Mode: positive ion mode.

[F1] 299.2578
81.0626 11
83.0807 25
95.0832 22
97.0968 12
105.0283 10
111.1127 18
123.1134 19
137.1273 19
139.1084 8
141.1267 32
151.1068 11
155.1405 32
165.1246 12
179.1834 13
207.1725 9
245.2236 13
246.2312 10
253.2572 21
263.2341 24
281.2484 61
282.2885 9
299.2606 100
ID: Losses from the precursor: H2O to 281.2484, 2 H2O to 263.2341, 3 H2O to 245.2236. No formula scored well. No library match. Elutes at 4.3 min.

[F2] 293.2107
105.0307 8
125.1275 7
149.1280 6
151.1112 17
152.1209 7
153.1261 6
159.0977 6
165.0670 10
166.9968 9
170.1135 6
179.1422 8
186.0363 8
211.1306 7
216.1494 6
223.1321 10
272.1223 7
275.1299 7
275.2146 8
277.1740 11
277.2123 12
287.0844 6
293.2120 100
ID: Composition C18H29O3+; not identified further. This scan alone may not settle the call. Elutes at 4.3 min.

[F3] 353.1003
147.1060 4
233.0769 100 C11H14NaO4+
234.0795 17
239.0650 5 C13H12NaO3+
261.2191 3
331.2994 7
351.2158 8
353.0998 77 C18H18NaO6+ (precursor)
ID: Ion C18H18NaO6+, likely [M+Na]+ of C18H18O6; structure open. This scan alone may not settle the call. Elutes at 4.3 min.
Chance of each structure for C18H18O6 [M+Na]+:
  4-(2-hydroxybenzoyl)oxybutyl 2-hydroxybenzoate, O=C(OCCCCOC(=O)c1ccccc1O)c1ccccc1O (in silico), p=0.14
  3-(2-hydroxybenzoyl)oxybutyl 2-hydroxybenzoate, CC(CCOC(=O)c1ccccc1O)OC(=O)c1ccccc1O, p=0.05
  other, p=0.81

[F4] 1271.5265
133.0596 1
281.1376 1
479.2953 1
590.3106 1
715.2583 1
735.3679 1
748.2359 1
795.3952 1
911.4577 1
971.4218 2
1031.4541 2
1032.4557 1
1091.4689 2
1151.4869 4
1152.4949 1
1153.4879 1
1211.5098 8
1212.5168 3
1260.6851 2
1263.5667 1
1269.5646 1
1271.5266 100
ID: Losses from the precursor: C2H4O2 to 1211.5098, C6H12O6 to 1091.4689. No formula scored well. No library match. Elutes at 4.3 min.

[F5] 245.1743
83.0798 16
85.0582 6
93.0617 5
97.0998 5 C7H13+
125.0946 21 C8H13O+
126.0943 5
135.0848 16
146.0107 5
157.0829 6
157.1159 5
171.0901 4
171.1360 20 C10H19O2+
173.1420 6
187.1555 6
199.0671 6
199.1315 27 C11H19O3+
200.1327 13
213.1110 8
217.0853 7
217.1429 100 C11H21O4+
218.1469 16
227.1980 5
ID: [M+H]+ of C13H24O4; a weak lead is Diethyl azelate, CCOC(=O)CCCCCCCC(=O)OCC or something close to it. Elutes at 4.3 min.
Chance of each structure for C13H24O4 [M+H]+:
  Diethyl azelate, CCOC(=O)CCCCCCCC(=O)OCC, p=0.36
  other, p=0.64

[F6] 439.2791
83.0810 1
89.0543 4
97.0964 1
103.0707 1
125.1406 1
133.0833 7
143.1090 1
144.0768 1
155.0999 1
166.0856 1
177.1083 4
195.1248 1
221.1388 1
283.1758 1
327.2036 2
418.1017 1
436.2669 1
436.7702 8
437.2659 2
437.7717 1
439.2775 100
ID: Best ion formula, uncertain: C21H40N2NaO6+. Another ion of the same compound would help confirm this. Elutes at 4.4 min.

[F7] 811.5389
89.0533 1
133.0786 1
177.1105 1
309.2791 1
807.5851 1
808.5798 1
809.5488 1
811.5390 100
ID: Best ion formula, uncertain: C43H81NaO10P+. Another ion of the same compound would help confirm this. Elutes at 4.4 min.

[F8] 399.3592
296.2947 100 C19H38NO+
297.2983 17
399.3570 10 C23H47N2O3+ (precursor)
ID: Likely pendecamaine, CCCCCCCCCCCCCCCC(=O)NCCC[N+](C)(C)CC(=O)[O-] or a close isomer (C23H46N2O3, [M+H]+). Class: Carboxylic acids and derivatives. Elutes at 4.4 min.
Chance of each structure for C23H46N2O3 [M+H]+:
  pendecamaine, CCCCCCCCCCCCCCCC(=O)NCCC[N+](C)(C)CC(=O)[O-], p=0.80
  other, p=0.20

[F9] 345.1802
95.0819 3
97.1010 5 C7H13+
163.0745 41 C10H11O2+
164.0746 5
195.0977 4
196.0819 4
197.0733 3
201.1452 3
203.0939 4
211.2096 3
215.0392 4
251.0535 3
260.1600 4
263.0748 4
279.2361 3
280.2964 3
289.1167 11 C15H17N2O4+
317.0474 3
326.2278 6
326.3083 6
329.2125 3
345.1808 100 C19H25N2O4+ (precursor)
ID: Best ion formula, uncertain: C19H25N2O4+. Elutes at 4.4 min.

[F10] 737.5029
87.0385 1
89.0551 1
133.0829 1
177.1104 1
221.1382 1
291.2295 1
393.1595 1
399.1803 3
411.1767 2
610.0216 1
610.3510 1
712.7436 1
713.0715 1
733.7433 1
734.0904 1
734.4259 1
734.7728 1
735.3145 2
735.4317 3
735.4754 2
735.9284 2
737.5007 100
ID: Best ion formula, uncertain: C36H74NaO13+. This scan alone may not settle the call. Elutes at 4.5 min.

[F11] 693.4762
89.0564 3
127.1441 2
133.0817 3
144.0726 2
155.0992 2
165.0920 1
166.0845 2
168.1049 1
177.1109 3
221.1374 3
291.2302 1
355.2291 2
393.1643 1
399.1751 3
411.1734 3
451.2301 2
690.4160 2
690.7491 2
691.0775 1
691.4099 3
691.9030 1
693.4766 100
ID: Best ion formula, uncertain: C34H70NaO12+. This scan alone may not settle the call. Elutes at 4.5 min.

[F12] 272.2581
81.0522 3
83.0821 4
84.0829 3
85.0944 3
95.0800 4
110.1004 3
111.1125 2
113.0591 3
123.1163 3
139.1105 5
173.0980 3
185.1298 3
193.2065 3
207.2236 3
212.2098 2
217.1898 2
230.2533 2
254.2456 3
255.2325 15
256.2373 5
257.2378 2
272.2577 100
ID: Ion C16H34NO2+, likely [M+H]+ of C16H33NO2; structure open. Elutes at 4.5 min.

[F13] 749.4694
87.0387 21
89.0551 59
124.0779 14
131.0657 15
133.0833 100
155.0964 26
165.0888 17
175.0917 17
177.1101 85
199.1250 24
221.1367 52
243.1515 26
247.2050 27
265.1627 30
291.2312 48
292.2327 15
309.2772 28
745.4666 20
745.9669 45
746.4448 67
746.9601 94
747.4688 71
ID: No formula scored well. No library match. Elutes at 4.6 min.

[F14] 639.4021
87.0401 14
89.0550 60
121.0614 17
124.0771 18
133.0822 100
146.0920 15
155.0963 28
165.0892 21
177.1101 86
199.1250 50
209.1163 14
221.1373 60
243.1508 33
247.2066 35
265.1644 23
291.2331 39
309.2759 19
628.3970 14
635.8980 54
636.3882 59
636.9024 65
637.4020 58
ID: No formula scored well. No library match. Elutes at 4.6 min.

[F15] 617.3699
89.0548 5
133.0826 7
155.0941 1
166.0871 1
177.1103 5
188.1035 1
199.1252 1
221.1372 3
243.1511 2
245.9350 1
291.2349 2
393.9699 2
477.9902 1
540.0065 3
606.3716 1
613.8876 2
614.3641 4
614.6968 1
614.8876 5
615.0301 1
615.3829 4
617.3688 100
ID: Best ion formula, uncertain: C28H57O14+. This scan alone may not settle the call. Elutes at 4.7 min.

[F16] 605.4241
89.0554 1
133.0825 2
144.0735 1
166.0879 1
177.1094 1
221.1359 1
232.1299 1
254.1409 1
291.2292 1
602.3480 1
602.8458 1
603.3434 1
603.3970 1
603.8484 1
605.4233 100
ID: Best ion formula, uncertain: C30H62NaO10+. Another ion of the same compound would help confirm this. Elutes at 4.7 min.

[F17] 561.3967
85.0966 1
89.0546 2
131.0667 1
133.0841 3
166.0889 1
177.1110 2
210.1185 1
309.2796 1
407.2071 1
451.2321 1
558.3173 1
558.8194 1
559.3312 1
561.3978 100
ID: [M+Na]+ of C28H58O9; a weak lead is Octaethylene glycol monododecyl ether, CCCCCCCCCCCCOCCOCCOCCOCCOCCOCCOCCOCCO or something close to it. Elutes at 4.7 min.

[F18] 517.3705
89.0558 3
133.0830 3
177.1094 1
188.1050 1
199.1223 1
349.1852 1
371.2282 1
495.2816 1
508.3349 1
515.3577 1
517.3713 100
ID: Best ion formula, uncertain: C26H54NaO8+. This scan alone may not settle the call. Elutes at 4.7 min.

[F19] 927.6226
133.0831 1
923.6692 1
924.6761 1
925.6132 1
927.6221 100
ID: Best ion formula, uncertain: C46H93N2O12P2+. Another ion of the same compound would help confirm this. Elutes at 4.7 min.

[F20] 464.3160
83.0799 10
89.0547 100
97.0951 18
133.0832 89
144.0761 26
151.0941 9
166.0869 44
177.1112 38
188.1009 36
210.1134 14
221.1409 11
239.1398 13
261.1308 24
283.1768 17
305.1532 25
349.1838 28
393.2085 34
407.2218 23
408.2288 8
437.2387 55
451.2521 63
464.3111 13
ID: Best ion formula, uncertain: C23H47NO6P+. This scan alone may not settle the call. Much of the strong signal is not assigned to this ion. Elutes at 4.7 min.

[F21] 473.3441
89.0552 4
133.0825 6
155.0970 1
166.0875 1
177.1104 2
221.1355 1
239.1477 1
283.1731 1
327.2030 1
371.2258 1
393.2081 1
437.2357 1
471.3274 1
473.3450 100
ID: Best ion formula, uncertain: C24H50NaO7+. Elutes at 4.7 min.

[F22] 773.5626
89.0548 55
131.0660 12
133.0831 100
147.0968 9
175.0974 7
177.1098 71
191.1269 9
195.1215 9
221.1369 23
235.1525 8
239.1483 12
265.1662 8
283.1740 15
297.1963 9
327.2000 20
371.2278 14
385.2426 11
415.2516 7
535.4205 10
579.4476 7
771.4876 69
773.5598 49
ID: Ion C39H81O14+, likely [M+H]+ of C39H80O14; structure open. Elutes at 4.7 min.

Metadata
Organism or sample type: Homo sapiens
Mass spectrometer: maXis
Study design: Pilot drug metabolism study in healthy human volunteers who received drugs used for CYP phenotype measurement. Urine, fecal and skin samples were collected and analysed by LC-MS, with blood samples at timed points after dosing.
This injection: clinical group: healthy; material: skin
Study: DrugMetabolism
Repository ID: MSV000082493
